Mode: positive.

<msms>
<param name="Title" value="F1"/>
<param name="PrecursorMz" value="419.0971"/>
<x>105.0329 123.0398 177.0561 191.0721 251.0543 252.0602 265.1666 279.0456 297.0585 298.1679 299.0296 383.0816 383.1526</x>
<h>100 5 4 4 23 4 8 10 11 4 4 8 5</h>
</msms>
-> Ion formula probably C20H19O10+. A better scan would help confirm this. Confidence 0.81. Eluted at 3.5 min.
Annotated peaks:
  105.0329 = C7H5O+
  251.0543 = C12H11O6+
  297.0585 = C13H13O8+

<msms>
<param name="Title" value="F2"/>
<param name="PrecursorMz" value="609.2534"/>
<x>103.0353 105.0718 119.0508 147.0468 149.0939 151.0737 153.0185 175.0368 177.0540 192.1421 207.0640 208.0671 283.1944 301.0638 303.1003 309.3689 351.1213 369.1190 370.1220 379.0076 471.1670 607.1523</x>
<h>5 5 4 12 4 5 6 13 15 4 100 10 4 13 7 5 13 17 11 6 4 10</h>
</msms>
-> Ion formula probably C30H41O13+. Confidence 0.61. Eluted at 3.3 min.
Annotated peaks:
  151.0737 = C9H11O2+
  153.0185 = C7H5O4+
  175.0368 = C10H7O3+
  177.0540 = C10H9O3+
  207.0640 = C11H11O4+
  303.1003 = C20H15O3+
  369.1190 = C17H21O9+

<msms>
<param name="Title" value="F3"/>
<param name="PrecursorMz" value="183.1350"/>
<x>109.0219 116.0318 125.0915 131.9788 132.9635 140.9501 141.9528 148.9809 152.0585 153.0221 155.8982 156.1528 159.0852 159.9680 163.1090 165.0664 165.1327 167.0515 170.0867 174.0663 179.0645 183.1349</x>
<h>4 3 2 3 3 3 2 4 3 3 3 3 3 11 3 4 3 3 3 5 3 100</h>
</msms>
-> Ion formula probably C9H20NaO2+. This ion alone may not settle the call. Eluted at 3.3 min.

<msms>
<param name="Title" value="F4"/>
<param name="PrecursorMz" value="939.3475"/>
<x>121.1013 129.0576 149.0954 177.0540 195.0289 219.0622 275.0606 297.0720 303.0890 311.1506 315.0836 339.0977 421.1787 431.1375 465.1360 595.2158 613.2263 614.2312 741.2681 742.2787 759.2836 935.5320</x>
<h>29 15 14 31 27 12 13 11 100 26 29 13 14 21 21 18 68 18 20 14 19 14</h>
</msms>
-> Ion C44H59O22+, likely [M+H]+ of C44H58O22; structure open. A better scan would help confirm this. Confidence 0.74. Eluted at 3.5 min.
Annotated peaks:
  121.1013 = C9H13+
  149.0954 = C10H13O+
  177.0540 = C10H9O3+
  195.0289 = C9H7O5+
  275.0606 = C7H15O11+
  297.0720 = C17H13O5+
  303.0890 = C9H19O11+
  311.1506 = C16H23O6+
  315.0836 = C17H15O6+
  339.0977 = C23H15O3+
  421.1787 = C29H25O3+
  741.2681 = C38H45O15+
  759.2836 = C38H47O16+

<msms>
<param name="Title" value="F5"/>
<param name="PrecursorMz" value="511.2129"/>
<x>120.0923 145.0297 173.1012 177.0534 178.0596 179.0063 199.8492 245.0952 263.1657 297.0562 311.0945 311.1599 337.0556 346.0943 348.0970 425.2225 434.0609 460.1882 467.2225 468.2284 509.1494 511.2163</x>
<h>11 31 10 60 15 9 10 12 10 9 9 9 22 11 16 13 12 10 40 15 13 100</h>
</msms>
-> Ion formula probably C23H36NaO11+. A better scan would help confirm this. Eluted at 3.5 min.

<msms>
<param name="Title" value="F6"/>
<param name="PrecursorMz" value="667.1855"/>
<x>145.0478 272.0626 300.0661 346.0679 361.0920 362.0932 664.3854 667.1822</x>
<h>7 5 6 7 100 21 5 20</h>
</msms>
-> [M+H]+ of C30H34O17; a weak lead is COc1cc(-c2cc(=O)c3c(O)c(OC)c(O)c(OC)c3o2)ccc1OC1OC(COC(=O)CC(C)(O)CC(=O)O)C(O)C(O)C1O or something close to it. Class: Flavonoids. Confidence 0.52. Eluted at 3.6 min.
Possible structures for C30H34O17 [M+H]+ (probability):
  COc1cc(-c2cc(=O)c3c(O)c(OC)c(OC4OC(COC(=O)CC(C)(O)CC(=O)O)C(O)C(O)C4O)c(OC)c3o2)ccc1O (0.13)
  COc1cc(-c2cc(=O)c3c(O)c(OC)c(O)c(OC)c3o2)ccc1OC1OC(COC(=O)CC(C)(O)CC(=O)O)C(O)C(O)C1O (0.09)
  COc1cc(-c2cc(=O)c3c(O)c(OC)c(OC4OC(COC(=O)CC(C)(O)CC(=O)O)C(O)C(O)C4O)cc3o2)cc(OC)c1O (in silico) (0.07)
  none of these (0.71)
Annotated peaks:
  145.0478 = C6H9O4+
  361.0920 = C18H17O8+
  667.1822 = C30H35O17+ precursor

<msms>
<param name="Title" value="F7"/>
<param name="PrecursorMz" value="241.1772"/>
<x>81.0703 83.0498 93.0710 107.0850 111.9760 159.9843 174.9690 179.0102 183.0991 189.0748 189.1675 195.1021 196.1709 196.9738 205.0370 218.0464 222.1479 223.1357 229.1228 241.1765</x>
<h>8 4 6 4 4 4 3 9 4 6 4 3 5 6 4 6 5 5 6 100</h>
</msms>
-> Ion formula probably C12H26NaO3+. Eluted at 3.7 min.

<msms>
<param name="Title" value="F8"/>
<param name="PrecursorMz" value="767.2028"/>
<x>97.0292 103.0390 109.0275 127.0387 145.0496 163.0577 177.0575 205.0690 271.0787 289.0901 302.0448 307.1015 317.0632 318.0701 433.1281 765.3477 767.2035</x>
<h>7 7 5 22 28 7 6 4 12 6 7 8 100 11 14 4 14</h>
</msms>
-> Ion C34H39O20+, likely [M+H]+ of C34H38O20; structure open. Confidence 0.84. Eluted at 3.3 min.
Possible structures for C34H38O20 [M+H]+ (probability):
  COc1cc(-c2oc3cc(O)cc(O)c3c(=O)c2OC2OC(COC(=O)CC(C)(O)CC(=O)O)C(O)C(O)C2OC2OC(C)C(=O)C(O)C2O)ccc1O (in silico) (0.11)
  none of these (0.89)
Annotated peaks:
  97.0292 = C5H5O2+
  103.0390 = C4H7O3+
  109.0275 = C6H5O2+
  127.0387 = C6H7O3+
  145.0496 = C6H9O4+
  205.0690 = C8H13O6+
  271.0787 = C12H15O7+
  289.0901 = C12H17O8+
  307.1015 = C12H19O9+
  317.0632 = C16H13O7+
  433.1281 = C25H21O7+
  767.2035 = C34H39O20+ precursor

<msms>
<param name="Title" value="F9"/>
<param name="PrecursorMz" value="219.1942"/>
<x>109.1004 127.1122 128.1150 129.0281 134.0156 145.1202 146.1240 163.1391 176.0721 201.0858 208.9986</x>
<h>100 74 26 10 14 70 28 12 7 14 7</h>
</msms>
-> The ion is C12H27O3+. A better scan would help confirm this. Some main peaks are unassigned, so the spectrum may be mixed. Eluted at 3.7 min.

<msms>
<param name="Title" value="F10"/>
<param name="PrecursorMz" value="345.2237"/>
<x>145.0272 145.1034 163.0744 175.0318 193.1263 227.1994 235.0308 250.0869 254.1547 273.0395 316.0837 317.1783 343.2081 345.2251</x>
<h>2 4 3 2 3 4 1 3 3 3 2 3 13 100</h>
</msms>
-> The ion is C16H34NaO6+. This ion alone may not settle the call. Eluted at 3.8 min.

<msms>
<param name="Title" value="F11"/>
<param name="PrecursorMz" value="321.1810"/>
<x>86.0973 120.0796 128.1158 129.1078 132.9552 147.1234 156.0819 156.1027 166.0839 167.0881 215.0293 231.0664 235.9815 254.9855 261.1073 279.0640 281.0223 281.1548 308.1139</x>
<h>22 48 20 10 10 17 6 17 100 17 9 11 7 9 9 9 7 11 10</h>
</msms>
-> Ion formula probably C17H25N2O4+. A better scan would help confirm this. Some main peaks are unassigned, so the spectrum may be mixed. Eluted at 3.5 min.

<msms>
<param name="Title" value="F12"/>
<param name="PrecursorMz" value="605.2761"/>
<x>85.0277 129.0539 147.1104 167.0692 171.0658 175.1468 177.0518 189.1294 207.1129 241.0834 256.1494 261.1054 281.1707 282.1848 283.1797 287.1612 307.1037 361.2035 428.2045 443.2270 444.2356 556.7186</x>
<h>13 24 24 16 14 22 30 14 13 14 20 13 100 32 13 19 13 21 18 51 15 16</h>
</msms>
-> Mass differences fit C12H20O10 to 281.1707. No formula scored well. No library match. Eluted at 3.4 min.

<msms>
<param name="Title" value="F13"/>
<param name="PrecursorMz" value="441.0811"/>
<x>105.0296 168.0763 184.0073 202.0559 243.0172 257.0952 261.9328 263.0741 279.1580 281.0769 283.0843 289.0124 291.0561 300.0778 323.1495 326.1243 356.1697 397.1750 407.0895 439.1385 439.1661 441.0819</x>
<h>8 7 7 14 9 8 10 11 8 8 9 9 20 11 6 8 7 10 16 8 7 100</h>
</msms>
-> The ion is C20H18NaO10+. This ion alone may not settle the call. Eluted at 3.3 min.

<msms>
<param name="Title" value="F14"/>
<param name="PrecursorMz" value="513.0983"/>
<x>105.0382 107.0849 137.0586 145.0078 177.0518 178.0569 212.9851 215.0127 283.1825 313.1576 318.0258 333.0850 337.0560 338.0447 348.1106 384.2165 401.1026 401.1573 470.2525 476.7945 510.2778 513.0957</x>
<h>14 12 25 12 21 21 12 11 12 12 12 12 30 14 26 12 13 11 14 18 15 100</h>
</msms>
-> Ion formula probably C23H22NaO12+. A better scan would help confirm this. Eluted at 3.2 min.

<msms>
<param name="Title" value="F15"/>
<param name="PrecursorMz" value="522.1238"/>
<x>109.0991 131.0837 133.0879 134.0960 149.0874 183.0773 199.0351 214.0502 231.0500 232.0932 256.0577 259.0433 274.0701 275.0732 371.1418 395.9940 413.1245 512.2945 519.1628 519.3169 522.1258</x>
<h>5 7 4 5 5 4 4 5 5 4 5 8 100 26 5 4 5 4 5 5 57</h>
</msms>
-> Tentative formulas, best first: C18H29NNaO13S+ (score 0.15, explains 88%). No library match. Eluted at 3.7 min.

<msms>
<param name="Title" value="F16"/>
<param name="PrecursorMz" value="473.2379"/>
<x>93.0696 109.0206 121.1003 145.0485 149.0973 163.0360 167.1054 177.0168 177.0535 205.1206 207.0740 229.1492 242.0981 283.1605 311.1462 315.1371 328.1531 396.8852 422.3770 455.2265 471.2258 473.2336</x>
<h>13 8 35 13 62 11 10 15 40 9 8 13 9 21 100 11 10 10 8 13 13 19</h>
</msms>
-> Ion formula probably C23H37O10+. A better scan would help confirm this. Confidence 0.73. Eluted at 3.5 min.
Annotated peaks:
  93.0696 = C7H9+
  121.1003 = C9H13+
  145.0485 = C6H9O4+
  167.1054 = C10H15O2+
  177.0168 = C9H5O4+
  177.0535 = C10H9O3+
  205.1206 = C13H17O2+
  311.1462 = C16H23O6+
  455.2265 = C23H35O9+ (H2O lost)
  473.2336 = C23H37O10+ precursor

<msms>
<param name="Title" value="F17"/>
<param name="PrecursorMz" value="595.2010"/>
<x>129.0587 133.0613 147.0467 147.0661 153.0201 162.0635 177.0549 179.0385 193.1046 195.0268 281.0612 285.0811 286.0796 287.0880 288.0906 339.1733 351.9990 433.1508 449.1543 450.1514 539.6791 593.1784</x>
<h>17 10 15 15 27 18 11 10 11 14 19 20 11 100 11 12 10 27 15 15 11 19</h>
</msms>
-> [M+H]+ of C28H34O14; a weak lead is isosakuranetin-7-O-neohesperidoside, COc1ccc(C2CC(=O)c3c(O)cc(OC4OC(CO)C(O)C(O)C4OC4OC(C)C(O)C(O)C4O)cc3O2)cc1 or something close to it. Confidence 0.58. Eluted at 3.5 min.
Annotated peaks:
  147.0661 = C6H11O4+
  177.0549 = C10H9O3+
  193.1046 = C8H17O5+
  195.0268 = C9H7O5+
  285.0811 = C9H17O10+
  287.0880 = C16H15O5+
  339.1733 = C25H23O+
  449.1543 = C26H25O7+

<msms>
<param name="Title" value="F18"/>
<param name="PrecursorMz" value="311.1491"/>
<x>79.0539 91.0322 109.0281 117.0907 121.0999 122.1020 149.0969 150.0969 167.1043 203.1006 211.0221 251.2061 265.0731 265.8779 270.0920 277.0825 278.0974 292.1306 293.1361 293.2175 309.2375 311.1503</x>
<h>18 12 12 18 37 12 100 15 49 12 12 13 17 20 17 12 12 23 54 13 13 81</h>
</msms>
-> Ion C16H23O6+, likely [M+H]+ of C16H22O6; structure open. Confidence 0.73. Eluted at 3.1 min.
Annotated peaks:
  79.0539 = C6H7+
  109.0281 = C6H5O2+
  117.0907 = C6H13O2+
  121.0999 = C9H13+
  149.0969 = C10H13O+
  211.0221 = C9H7O6+
  293.1361 = C16H21O5+ (H2O lost)
  311.1503 = C16H23O6+ precursor

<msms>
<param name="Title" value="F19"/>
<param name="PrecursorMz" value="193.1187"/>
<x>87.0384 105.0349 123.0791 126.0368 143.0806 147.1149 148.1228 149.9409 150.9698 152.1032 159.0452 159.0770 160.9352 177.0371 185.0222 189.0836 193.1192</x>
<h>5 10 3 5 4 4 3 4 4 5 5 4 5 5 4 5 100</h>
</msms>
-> Ion formula probably C10H18NaO2+. This ion alone may not settle the call. Eluted at 3.2 min.

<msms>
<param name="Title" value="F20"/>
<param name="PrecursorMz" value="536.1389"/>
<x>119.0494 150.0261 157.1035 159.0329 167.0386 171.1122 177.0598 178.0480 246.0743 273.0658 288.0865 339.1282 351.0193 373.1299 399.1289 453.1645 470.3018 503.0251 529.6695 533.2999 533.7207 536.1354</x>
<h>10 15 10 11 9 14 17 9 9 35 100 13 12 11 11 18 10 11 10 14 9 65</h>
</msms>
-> Ion formula probably C24H26NO13+. A better scan would help confirm this. Confidence 0.81. Eluted at 3.6 min.
Annotated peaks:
  119.0494 = C8H7O+
  178.0480 = C9H8NO3+
  246.0743 = C13H12NO4+
  288.0865 = C15H14NO5+
  351.0193 = C11H11O13+
  399.1289 = C18H23O10+
  536.1354 = C24H26NO13+ precursor

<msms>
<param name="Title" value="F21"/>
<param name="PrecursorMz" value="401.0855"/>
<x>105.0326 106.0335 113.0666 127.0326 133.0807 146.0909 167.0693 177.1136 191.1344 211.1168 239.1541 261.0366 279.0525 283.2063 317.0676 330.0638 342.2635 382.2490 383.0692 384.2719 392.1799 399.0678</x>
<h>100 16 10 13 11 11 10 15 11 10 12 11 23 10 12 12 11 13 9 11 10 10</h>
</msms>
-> Ion formula probably C20H17O9+. This ion alone may not settle the call. Eluted at 3.3 min.

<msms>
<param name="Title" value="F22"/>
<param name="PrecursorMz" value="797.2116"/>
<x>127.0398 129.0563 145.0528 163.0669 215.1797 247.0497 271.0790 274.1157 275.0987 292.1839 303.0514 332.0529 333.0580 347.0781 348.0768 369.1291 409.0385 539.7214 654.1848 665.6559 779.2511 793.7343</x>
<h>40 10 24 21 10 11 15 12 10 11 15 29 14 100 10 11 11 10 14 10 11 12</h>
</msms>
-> Ion formula probably C35H41O21+. Confidence 0.65. Eluted at 3.3 min.
Annotated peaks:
  127.0398 = C6H7O3+
  215.1797 = C16H23+
  271.0790 = C12H15O7+
  275.0987 = C8H19O10+
  303.0514 = C15H11O7+
  409.0385 = C17H13O12+

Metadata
Source: Citrus sinensis
Mass spectrometer: maXis 4G
Material: leaf
Extract: ethanol (100%)
Study: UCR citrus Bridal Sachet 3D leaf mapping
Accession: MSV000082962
